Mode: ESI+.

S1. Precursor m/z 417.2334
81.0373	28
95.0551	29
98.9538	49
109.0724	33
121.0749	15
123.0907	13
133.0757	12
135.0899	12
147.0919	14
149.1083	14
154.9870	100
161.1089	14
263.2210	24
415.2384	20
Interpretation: By mass alone: 147.0919 C9H11N2+, 133.0757 C8H9N2+. Formula: undetermined. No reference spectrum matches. It comes off at 298 s.

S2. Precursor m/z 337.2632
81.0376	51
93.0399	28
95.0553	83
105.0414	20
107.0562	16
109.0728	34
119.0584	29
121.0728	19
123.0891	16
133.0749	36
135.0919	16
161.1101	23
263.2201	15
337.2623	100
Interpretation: Formula: undetermined. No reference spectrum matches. It comes off at 300 s.

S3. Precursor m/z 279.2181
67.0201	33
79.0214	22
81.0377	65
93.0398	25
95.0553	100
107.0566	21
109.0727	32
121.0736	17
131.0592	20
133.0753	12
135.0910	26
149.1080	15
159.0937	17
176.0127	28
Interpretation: By mass alone: 133.0753 C8H9N2+. Formula: undetermined. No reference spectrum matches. It comes off at 304 s.

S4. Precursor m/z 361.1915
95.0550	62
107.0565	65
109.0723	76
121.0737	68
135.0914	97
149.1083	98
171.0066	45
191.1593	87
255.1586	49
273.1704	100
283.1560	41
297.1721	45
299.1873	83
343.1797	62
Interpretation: Losses from the precursor: H2O to 343.1797. Formula: undetermined. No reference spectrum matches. It comes off at 308 s.

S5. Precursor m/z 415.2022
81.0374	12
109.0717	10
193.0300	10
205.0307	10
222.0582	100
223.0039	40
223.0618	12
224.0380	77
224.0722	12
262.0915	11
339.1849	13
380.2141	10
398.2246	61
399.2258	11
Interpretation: Formula: undetermined. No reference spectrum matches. It comes off at 310 s.

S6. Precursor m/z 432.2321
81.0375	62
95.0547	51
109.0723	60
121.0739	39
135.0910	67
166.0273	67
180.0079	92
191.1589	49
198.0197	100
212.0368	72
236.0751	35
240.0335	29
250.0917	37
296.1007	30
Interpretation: Formula: undetermined. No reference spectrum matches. It comes off at 311 s.

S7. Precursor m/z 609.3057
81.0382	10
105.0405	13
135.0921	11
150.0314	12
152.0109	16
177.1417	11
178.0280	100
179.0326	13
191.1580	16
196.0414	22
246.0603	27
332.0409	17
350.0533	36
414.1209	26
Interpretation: Formula: undetermined. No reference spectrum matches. It comes off at 321 s.

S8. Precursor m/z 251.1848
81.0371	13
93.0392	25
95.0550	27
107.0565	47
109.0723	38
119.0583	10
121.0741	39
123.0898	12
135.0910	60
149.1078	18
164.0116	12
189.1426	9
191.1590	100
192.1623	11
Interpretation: Formula: undetermined. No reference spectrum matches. It comes off at 322 s.

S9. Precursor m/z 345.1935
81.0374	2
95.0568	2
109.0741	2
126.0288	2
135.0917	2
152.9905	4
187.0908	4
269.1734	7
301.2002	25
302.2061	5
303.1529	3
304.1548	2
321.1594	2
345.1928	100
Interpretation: Formula: undetermined. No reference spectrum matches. It comes off at 330 s.

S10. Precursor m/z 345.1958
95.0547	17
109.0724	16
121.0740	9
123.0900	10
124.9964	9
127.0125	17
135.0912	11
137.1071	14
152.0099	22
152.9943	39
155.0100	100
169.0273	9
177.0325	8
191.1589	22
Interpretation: By mass alone: 137.1071 C8H13N2+. Formula: undetermined. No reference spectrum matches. It comes off at 338 s.

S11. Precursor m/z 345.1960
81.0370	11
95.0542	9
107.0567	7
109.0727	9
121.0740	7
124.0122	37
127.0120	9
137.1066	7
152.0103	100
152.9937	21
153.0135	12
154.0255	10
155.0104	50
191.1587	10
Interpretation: By mass alone: 137.1066 C8H13N2+. Formula: undetermined. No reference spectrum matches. It comes off at 339 s.

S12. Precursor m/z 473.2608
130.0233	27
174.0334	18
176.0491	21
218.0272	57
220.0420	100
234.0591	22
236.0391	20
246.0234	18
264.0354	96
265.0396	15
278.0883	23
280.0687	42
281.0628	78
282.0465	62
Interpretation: Formula: undetermined. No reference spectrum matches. It comes off at 349 s.

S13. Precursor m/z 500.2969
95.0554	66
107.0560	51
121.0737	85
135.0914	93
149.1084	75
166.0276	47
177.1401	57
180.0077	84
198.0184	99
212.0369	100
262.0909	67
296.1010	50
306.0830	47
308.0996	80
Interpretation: Formula: undetermined. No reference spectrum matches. It comes off at 350 s.

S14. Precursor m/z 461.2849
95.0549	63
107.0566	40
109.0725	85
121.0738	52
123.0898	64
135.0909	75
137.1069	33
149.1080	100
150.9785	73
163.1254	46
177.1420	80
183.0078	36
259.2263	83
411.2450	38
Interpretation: By mass alone: 137.1069 C8H13N2+. Formula: undetermined. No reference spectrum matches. It comes off at 352 s.

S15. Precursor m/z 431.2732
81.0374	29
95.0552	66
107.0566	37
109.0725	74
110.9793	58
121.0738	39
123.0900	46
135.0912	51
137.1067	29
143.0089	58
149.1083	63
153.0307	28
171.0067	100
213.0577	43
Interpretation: By mass alone: 137.1067 C8H13N2+. Formula: undetermined. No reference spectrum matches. It comes off at 359 s.

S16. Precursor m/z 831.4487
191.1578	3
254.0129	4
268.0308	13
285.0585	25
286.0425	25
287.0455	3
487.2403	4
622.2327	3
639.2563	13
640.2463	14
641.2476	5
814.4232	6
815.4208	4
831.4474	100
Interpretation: Losses from the precursor: NH3 to 814.4232. Formula: undetermined. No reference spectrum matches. It comes off at 368 s.

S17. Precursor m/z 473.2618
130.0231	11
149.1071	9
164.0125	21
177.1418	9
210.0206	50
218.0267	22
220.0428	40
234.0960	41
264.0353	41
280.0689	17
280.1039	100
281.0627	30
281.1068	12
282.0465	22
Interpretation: By mass alone: 149.1071 C9H13N2+. Formula: undetermined. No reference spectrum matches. It comes off at 370 s.

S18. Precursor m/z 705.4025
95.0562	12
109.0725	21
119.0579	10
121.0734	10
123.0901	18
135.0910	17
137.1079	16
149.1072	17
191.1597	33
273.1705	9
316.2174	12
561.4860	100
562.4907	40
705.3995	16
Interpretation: By mass alone: 149.1072 C9H13N2+, 137.1079 C8H13N2+. Formula: undetermined. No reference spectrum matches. It comes off at 381 s.

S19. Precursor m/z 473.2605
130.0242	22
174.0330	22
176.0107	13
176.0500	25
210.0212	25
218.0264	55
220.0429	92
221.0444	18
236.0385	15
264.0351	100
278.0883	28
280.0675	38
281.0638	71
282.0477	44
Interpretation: Formula: undetermined. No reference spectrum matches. It comes off at 381 s.

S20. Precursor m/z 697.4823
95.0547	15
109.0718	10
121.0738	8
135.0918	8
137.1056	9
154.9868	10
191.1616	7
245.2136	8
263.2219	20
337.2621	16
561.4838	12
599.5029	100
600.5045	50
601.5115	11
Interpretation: C39H70O8P+; most likely C39H69O8P as [M+H]+. No structure assigned. It comes off at 384 s.

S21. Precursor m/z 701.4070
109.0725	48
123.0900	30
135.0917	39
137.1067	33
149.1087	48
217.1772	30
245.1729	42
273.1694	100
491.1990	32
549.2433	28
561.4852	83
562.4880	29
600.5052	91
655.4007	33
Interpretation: Losses from the precursor: CH2O2 to 655.4007. By mass alone: 137.1067 C8H13N2+. Formula: undetermined. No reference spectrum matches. It comes off at 387 s.

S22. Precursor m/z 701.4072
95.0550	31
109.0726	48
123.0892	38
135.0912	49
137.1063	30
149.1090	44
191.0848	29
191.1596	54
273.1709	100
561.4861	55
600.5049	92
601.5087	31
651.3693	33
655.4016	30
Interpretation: Losses from the precursor: CH2O2 to 655.4016. Formula: undetermined. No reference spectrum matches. It comes off at 392 s.

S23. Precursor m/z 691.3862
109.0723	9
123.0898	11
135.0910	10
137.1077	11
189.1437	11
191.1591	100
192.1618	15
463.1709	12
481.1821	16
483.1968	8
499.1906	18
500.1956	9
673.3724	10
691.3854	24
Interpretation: By mass alone: 137.1077 C8H13N2+. Formula: undetermined. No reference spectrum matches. It comes off at 393 s.

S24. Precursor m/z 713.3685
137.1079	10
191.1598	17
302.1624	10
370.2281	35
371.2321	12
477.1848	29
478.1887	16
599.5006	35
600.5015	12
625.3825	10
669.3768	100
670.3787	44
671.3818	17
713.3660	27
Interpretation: Losses from the precursor: CO2 to 669.3768. By mass alone: 137.1079 C8H13N2+. Formula: undetermined. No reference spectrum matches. It comes off at 394 s.

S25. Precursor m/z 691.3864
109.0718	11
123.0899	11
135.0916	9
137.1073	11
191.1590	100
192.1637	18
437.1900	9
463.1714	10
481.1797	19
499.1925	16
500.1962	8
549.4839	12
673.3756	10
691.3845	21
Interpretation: By mass alone: 137.1073 C8H13N2+. Formula: undetermined. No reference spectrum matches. It comes off at 395 s.

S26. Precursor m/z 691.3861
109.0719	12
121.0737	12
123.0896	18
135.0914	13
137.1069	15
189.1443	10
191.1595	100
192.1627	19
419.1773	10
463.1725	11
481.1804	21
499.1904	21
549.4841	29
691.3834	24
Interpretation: By mass alone: 137.1069 C8H13N2+. Formula: undetermined. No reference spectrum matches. It comes off at 396 s.

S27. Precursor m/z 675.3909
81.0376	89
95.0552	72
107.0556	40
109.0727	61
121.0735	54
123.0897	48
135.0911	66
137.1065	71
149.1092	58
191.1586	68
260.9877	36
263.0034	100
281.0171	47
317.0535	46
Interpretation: By mass alone: 137.1065 C8H13N2+. Formula: undetermined. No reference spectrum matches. It comes off at 398 s.

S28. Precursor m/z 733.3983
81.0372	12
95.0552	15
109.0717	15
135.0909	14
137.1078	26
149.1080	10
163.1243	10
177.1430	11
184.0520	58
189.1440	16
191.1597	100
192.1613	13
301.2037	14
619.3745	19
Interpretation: By mass alone: 137.1078 C8H13N2+. Formula: undetermined. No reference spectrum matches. It comes off at 398 s.

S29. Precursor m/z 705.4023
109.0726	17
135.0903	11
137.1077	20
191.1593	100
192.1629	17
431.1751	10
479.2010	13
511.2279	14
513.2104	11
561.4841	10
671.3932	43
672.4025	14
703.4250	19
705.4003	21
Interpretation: By mass alone: 137.1077 C8H13N2+. Formula: undetermined. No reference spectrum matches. It comes off at 399 s.

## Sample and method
Organism: Chroogomphus tometosus
Acquired on: impact HD
Extract: methanol
Material: mushroom fruiting body tissue
Setting: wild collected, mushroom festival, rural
Dataset: Mount Pisgah Mushrooms 2019 Samples
Keywords: Mushrooms, Mount Pisgah
Repository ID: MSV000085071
